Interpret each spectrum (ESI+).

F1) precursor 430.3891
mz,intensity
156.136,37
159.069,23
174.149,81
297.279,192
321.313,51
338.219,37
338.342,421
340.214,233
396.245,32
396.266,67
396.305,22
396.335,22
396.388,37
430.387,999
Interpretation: Tentative composition C25H52NO4+. It comes off at 4.0 min.
Peaks: 430.387 C25H52NO4+ (precursor) | 338.342 C22H44NO+ loss of C3H8O3 | 321.313 C22H41O+ | 297.279 C19H37O2+ | 174.149 C9H20NO2+

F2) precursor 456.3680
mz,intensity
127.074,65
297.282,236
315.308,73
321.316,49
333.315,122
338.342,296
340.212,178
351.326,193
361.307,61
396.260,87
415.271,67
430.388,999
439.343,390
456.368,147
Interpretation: The ion is C26H50NO5+. A better scan would help confirm this. Much of the strong signal is not assigned to this ion. It comes off at 4.0 min.

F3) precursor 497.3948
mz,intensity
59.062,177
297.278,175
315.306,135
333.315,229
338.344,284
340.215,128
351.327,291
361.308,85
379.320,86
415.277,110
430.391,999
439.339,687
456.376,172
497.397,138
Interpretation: Tentative formulas, best first: C28H53N2O5+ (score 0.23, explains 56%). It comes off at 4.0 min.

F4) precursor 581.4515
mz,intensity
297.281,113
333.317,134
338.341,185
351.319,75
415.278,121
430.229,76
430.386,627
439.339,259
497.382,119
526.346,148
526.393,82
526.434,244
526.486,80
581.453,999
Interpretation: Tentative composition C36H62NaO4+. This ion alone may not settle the call. It comes off at 4.0 min.

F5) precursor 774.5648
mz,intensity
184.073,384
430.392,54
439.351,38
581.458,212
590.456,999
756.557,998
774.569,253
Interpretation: Likely the lipid PC 34:2;O (C42H80NO9P, [M+H]+). It comes off at 4.0 min.
Peaks: 774.569 C42H81NO9P+ (precursor) | 756.557 C42H79NO8P+ loss of H2O | 590.456 C32H65NO6P+ | 184.073 C5H15NO4P+

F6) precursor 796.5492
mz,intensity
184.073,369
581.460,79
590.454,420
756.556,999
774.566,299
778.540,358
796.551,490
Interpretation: A weak lead: PC 34:2;O, C42H80NO9P, [M+Na]+. This ion alone may not settle the call. It comes off at 4.0 min.
Peaks: 796.551 C42H80NNaO9P+ (precursor) | 778.540 C42H78NNaO8P+ loss of H2O

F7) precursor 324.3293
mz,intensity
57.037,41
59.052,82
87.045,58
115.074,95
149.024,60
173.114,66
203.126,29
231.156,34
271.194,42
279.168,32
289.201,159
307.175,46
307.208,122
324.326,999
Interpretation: By mass alone: 87.045 C4H7O2+. It comes off at 4.0 min.

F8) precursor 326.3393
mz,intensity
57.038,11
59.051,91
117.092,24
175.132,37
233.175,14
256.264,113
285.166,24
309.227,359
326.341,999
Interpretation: Ion C21H44NO+, likely [M+H]+ of C21H43NO; structure open. It comes off at 4.1 min.

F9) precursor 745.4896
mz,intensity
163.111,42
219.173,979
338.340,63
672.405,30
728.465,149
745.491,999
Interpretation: Tentatively CC(C)(C)c1cc(Cn2c(=O)n(Cc3cc(C(C)(C)C)c(O)c(C(C)(C)C)c3)c(=O)n(Cc3cc(C(C)(C)C)c(O)c(C(C)(C)C)c3)c2=O)ccc1O (C44H61N3O6, [M+NH4]+). Class: Benzene and substituted derivatives. It comes off at 4.2 min.
Peaks: 745.491 C44H65N4O6+ (precursor) | 728.465 C44H62N3O6+ loss of NH3 | 219.173 C15H23O+ | 163.111 C11H15O+
Structure candidates for C44H61N3O6 [M+NH4]+, most likely first: CC(C)(C)c1cc(Cn2c(=O)n(Cc3cc(C(C)(C)C)c(O)c(C(C)(C)C)c3)c(=O)n(Cc3cc(C(C)(C)C)c(O)c(C(C)(C)C)c3)c2=O)ccc1O: 0.67 | not listed: 0.33

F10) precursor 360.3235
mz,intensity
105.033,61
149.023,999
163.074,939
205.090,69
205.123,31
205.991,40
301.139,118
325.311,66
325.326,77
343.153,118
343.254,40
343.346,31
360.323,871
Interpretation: Tentative composition C22H43NNaO+. This ion alone may not settle the call. It comes off at 4.3 min.

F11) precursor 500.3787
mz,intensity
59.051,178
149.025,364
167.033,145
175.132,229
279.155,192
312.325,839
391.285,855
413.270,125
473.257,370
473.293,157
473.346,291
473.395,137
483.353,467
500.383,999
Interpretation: Neutral losses: NH3 to 483.353. It comes off at 4.3 min.

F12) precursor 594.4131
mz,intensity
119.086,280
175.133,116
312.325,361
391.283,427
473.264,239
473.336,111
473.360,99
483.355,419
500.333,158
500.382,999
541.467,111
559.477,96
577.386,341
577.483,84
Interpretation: Neutral losses: NH3 to 577.386. Tentative formulas, best first: C32H56N3O7+ (score 0.63, explains 73%). If C32H56N3O7+: fragments: 577.386 C32H53N2O7+, 500.382 C30H50N3O3+, 473.336 C28H45N2O4+, 391.283 C24H39O4+, 312.325 C20H42NO+, 175.133 C9H19O3+, 119.086 C9H11+. It comes off at 4.3 min.

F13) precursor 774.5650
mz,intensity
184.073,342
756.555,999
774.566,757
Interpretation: A weak lead: PS O-36:2, C42H80NO9P, [M+H]+. It comes off at 4.4 min.
Peaks: 774.566 C42H81NO9P+ (precursor) | 756.555 C42H79NO8P+ loss of H2O | 184.073 C5H15NO4P+

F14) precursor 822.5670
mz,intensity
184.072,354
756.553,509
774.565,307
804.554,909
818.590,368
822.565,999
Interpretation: Likely the lipid PC 38:6;O (C46H80NO9P, [M+H]+). It comes off at 4.4 min.
Peaks: 822.565 C46H81NO9P+ (precursor) | 804.554 C46H79NO8P+ loss of H2O | 756.553 C42H79NO8P+ loss of C4H2O | 184.072 C5H15NO4P+

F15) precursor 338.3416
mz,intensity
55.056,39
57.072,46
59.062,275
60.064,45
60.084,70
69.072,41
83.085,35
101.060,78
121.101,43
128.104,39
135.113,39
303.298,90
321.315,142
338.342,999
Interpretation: The ion is C22H44NO+. It comes off at 4.4 min.

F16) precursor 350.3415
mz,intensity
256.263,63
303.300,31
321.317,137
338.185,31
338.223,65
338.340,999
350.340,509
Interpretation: Tentative composition C23H44NO+. The call may need more than this one scan. It comes off at 4.4 min.
Peaks: 350.340 C23H44NO+ (precursor) | 256.263 C16H34NO+ loss of C7H10

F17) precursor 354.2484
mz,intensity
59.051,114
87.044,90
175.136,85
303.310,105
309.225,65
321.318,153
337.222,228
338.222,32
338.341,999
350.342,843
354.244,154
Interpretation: Tentative composition C16H36NO7+. A better scan would help confirm this. Much of the strong signal is not assigned to this ion. It comes off at 4.4 min.

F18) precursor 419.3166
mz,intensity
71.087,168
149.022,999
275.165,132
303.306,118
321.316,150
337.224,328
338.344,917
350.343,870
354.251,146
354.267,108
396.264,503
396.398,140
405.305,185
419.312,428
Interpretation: Ion C26H43O4+, likely [M+H]+ of C26H42O4; structure open. Much of the strong signal is not assigned to this ion. It comes off at 4.4 min.

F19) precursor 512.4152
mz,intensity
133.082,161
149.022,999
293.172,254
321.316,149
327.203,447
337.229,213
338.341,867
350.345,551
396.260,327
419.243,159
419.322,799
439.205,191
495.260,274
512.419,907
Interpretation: Tentative composition C26H58NO8+. A better scan would help confirm this. It comes off at 4.4 min.

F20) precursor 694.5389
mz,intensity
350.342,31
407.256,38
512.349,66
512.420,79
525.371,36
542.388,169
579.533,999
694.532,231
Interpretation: Tentative composition C37H77NO8P+. It comes off at 4.4 min.

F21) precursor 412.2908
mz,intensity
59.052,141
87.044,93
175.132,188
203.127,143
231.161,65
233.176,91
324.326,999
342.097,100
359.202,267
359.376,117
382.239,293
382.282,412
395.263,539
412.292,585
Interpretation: Neutral losses: NH3 to 395.263. By mass alone: 87.044 C4H7O2+. It comes off at 4.4 min.

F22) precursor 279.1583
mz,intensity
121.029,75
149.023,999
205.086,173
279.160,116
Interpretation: Tentatively Dibutyl phthalate, CCCCOC(=O)c1ccccc1C(=O)OCCCC or a related isomer (C16H22O4, [M+H]+). Class: Benzene and substituted derivatives. It comes off at 4.5 min.
Peaks: 279.160 C16H23O4+ (precursor) | 205.086 C12H13O3+ loss of C4H10O | 149.023 C8H5O3+ | 121.029 C7H5O2+
Structure candidates for C16H22O4 [M+H]+, most likely first: Dibutyl phthalate, CCCCOC(=O)c1ccccc1C(=O)OCCCC: 0.41 | Octyl hydrogen phthalate, CCCCCCCCOC(=O)c1ccccc1C(=O)O: 0.10 | Butyl isobutyl phthalate, CCCCOC(=O)c1ccccc1C(=O)OCC(C)C: 0.07 | Diisobutyl phthalate, CC(C)COC(=O)c1ccccc1C(=O)OCC(C)C: 0.07 | not listed: 0.35

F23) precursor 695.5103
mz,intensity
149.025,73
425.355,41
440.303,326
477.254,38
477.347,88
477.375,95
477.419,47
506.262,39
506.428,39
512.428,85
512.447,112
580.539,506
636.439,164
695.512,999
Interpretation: Tentative composition C37H73N2NaO6P+. It comes off at 4.5 min.
Peaks: 695.512 C37H73N2NaO6P+ (precursor) | 636.439 C34H64NNaO6P+ loss of C3H9N

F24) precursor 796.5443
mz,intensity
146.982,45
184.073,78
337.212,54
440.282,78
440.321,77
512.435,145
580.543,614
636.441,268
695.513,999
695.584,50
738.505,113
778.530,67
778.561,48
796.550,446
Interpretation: Tentative composition C44H79NO9P+. A better scan would help confirm this. It comes off at 4.5 min.
Peaks: 796.550 C44H79NO9P+ (precursor) | 738.505 C41H73NO8P+ loss of C3H6O | 636.441 C36H63NO6P+ | 580.543 C40H70NO+ | 337.212 C16H34O5P+ | 184.073 C5H15NO4P+

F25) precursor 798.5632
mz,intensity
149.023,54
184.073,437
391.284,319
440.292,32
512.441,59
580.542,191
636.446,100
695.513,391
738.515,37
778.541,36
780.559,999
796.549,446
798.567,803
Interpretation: Tentative composition C44H81NO9P+. A better scan would help confirm this. It comes off at 4.5 min.

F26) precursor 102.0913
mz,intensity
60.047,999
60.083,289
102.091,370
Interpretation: Tentative composition C5H12NO+. Much of the strong signal is not assigned to this ion. It comes off at 4.5 min.

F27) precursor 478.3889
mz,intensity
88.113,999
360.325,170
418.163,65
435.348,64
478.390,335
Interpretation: Tentative formulas, best first: C29H52NO4+ (score 0.70, explains 63%). The first would be C29H51NO4 as [M+H]+. If C29H52NO4+: peaks explained: 435.348 C27H47O4+, 360.325 C24H42NO+, 88.113 C5H14N+. It comes off at 4.5 min.

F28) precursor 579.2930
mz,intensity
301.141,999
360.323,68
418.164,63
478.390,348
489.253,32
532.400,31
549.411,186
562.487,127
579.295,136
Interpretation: Tentative composition C32H44NaO8+. A better scan would help confirm this. It comes off at 4.5 min.
Peaks: 579.295 C32H44NaO8+ (precursor) | 301.141 C16H22NaO4+

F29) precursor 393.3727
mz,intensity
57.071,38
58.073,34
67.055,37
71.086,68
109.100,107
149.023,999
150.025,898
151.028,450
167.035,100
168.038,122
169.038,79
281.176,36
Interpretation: The ion is C26H49O2+. This ion alone may not settle the call. Much of the strong signal is not assigned to this ion. It comes off at 4.5 min.

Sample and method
Method: QTOF positive mode
Run type: pooled QC
Project: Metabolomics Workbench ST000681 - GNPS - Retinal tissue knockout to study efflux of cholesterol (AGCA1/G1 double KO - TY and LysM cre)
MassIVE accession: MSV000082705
